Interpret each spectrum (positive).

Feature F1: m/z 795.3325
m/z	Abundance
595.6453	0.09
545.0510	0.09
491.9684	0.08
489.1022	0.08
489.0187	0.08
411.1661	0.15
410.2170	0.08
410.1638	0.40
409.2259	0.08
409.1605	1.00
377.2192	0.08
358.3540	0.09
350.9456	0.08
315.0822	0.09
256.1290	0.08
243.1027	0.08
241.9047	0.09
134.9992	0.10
Best ion formula, uncertain: C44H52NaO12+. Another ion of the same compound would help confirm this. Estimated probability 0.67. tR 5.6 min.
Annotated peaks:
- m/z 243.1027 C15H15O3+

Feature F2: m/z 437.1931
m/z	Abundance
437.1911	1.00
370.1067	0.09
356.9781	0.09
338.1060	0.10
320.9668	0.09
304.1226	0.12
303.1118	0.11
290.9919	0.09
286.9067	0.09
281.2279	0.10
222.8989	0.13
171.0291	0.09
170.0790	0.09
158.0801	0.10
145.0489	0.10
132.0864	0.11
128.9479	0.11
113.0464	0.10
Best ion formula, uncertain: C24H30NaO6+. A better scan would help confirm this. tR 6.0 min.

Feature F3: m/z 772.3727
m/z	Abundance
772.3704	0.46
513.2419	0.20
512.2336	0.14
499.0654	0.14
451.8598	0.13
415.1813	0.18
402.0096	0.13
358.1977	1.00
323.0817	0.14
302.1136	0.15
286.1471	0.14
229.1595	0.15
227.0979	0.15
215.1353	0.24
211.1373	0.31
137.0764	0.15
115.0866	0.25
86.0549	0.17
C33H54N7O14+; most likely C33H53N7O14 as [M+H]+. No structure assigned. Likely class: Polypeptides. A better scan would help confirm this. Estimated probability 0.88. tR 3.3 min.
Annotated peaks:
- m/z 115.0866 C5H11N2O+
- m/z 227.0979 C5H15N4O6+
- m/z 229.1595 C16H21O+
- m/z 772.3704 C33H54N7O14+ (precursor)

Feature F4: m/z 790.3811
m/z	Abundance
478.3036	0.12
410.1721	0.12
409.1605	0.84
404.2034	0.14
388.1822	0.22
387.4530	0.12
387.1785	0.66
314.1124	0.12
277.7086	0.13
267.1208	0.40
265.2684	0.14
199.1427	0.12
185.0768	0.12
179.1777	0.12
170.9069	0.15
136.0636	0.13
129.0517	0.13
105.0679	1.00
C44H56NO12+; most likely C22H26O6 as [2M+NH4]+. No structure assigned. Another ion of the same compound would help confirm this. Estimated probability 0.70. tR 5.7 min.
Annotated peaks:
- m/z 179.1777 C13H23+
- m/z 267.1208 C14H19O5+
- m/z 387.1785 C22H27O6+
- m/z 404.2034 C22H30NO6+
- m/z 410.1721 C27H24NO3+
- m/z 478.3036 C23H44NO9+

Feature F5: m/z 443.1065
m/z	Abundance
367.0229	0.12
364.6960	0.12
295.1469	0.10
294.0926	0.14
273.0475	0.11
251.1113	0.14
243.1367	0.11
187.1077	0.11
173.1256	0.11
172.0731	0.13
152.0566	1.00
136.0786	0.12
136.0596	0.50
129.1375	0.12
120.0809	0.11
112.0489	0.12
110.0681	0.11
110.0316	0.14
Small ions: 129.1375 C7H17N2+, 120.0809 C8H10N+, 112.0489 C4H6N3O+. Formula: undetermined. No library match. tR 2.8 min.

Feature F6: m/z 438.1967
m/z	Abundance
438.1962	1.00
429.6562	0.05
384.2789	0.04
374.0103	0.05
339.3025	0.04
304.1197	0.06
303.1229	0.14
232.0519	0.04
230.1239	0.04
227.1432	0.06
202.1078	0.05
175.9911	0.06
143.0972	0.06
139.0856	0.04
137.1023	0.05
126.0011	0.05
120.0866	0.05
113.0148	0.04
Best ion formula, uncertain: C24H30NaO6+. What was isolated is the M+1 isotope of that ion. tR 6.1 min.

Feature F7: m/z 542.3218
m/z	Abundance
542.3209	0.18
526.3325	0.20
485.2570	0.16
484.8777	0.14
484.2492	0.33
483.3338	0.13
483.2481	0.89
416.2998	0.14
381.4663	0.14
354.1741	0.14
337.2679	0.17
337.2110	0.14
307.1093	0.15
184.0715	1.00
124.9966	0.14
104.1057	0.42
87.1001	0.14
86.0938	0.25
A weak lead: LPC 20:5, C28H48NO7P, [M+H]+. tR 6.5 min.

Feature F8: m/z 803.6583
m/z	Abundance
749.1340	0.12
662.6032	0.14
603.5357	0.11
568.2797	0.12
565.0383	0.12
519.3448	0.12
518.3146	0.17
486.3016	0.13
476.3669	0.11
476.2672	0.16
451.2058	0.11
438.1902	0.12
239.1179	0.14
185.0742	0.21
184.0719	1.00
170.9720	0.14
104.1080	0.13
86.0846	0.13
Best ion formula, uncertain: C45H92N2O7P+. A better scan would help confirm this. tR 6.6 min.

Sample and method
Organism listed for the study: Homo sapiens
Mass spectrometer: maXis
Preparation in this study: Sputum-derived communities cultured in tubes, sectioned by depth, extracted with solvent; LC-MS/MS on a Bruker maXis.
Material: sputum culture section
Project: 3D WinCF Tubes
